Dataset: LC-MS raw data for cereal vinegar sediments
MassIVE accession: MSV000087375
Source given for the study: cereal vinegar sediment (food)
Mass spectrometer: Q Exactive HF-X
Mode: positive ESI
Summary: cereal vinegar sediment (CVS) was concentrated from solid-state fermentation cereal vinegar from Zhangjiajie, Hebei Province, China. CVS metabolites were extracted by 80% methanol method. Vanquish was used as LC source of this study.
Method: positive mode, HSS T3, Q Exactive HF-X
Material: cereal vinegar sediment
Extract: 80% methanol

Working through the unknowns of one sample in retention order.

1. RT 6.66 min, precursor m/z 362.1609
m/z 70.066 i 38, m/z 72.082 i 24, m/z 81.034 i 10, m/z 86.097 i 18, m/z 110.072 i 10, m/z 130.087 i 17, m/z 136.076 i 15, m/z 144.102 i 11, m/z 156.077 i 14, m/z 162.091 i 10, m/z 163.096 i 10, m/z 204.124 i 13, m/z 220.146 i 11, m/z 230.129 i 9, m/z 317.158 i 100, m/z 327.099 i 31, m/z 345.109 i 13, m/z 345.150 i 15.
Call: Ion formula probably C19H24NO6+. A better scan would help confirm this.

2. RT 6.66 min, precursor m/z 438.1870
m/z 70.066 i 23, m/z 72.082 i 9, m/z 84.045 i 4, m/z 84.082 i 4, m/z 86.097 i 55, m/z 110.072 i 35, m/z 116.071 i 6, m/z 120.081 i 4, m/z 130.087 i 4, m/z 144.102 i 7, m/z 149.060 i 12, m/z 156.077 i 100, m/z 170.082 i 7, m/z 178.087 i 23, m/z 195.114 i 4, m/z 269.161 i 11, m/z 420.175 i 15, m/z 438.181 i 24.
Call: Ion formula probably C20H28N3O8+. Another ion of the same compound would help confirm this. (p = 0.59)

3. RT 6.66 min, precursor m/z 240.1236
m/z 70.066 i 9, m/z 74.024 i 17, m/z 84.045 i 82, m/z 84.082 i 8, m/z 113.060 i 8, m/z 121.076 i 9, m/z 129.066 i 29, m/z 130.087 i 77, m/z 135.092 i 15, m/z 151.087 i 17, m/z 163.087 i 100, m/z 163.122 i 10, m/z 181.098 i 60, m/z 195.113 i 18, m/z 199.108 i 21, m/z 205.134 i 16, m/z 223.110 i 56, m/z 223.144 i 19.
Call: The ion is C12H18NO4+. A better scan would help confirm this. Much of the strong signal is not assigned to this ion.

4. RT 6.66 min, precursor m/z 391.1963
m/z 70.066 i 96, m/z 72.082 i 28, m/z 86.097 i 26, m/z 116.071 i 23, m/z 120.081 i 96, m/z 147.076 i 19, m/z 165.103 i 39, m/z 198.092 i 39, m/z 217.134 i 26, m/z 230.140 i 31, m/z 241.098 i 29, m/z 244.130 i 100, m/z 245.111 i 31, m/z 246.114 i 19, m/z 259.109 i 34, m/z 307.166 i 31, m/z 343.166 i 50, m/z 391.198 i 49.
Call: Fragments with one fitting formula: 165.103 C9H13N2O+, 120.081 C8H10N+, 70.066 C4H8N+. Possible markers: 120.081 (phenylalanine immonium), 70.066 (proline immonium).

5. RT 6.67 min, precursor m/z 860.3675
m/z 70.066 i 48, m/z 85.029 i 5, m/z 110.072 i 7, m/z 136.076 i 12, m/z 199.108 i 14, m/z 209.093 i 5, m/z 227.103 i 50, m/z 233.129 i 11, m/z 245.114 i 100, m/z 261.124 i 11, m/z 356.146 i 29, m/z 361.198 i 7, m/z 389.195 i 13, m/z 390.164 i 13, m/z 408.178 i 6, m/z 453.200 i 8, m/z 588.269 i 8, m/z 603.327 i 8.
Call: Fragments with one fitting formula: 136.076 C8H10NO+, 110.072 C5H8N3+, 70.066 C4H8N+. Possible markers: 70.066 (proline immonium).

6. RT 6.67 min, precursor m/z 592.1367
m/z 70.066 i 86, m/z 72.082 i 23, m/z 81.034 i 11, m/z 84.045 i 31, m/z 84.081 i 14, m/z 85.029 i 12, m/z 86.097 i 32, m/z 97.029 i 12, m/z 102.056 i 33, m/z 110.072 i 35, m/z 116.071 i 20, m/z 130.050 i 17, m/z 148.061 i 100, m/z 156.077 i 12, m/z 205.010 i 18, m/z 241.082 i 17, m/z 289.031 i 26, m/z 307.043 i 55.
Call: Fragments with one fitting formula: 148.061 C5H10NO4+, 110.072 C5H8N3+, 70.066 C4H8N+. Possible markers: 110.072 (histidine immonium), 70.066 (proline immonium).

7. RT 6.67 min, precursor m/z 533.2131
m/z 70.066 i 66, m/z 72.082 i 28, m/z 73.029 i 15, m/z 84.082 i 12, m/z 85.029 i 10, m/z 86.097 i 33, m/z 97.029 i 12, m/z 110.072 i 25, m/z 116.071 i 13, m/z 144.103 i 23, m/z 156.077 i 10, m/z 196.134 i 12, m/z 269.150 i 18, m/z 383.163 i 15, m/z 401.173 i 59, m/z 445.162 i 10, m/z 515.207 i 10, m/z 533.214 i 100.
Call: Mass differences fit C5H8O4 to 401.173. Fragments with one fitting formula: 110.072 C5H8N3+, 86.097 C5H12N+, 70.066 C4H8N+. Possible markers: 110.072 (histidine immonium), 86.097 (leucine or isoleucine immonium), 70.066 (proline immonium).

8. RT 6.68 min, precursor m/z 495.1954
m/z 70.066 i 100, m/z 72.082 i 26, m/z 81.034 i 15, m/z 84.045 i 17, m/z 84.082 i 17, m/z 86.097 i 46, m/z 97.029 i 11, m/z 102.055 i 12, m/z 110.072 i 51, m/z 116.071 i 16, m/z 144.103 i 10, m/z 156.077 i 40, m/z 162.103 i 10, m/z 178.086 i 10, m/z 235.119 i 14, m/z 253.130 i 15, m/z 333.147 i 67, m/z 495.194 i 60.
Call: Fragments with one fitting formula: 110.072 C5H8N3+, 86.097 C5H12N+, 70.066 C4H8N+. Possible markers: 110.072 (histidine immonium), 86.097 (leucine or isoleucine immonium), 70.066 (proline immonium).
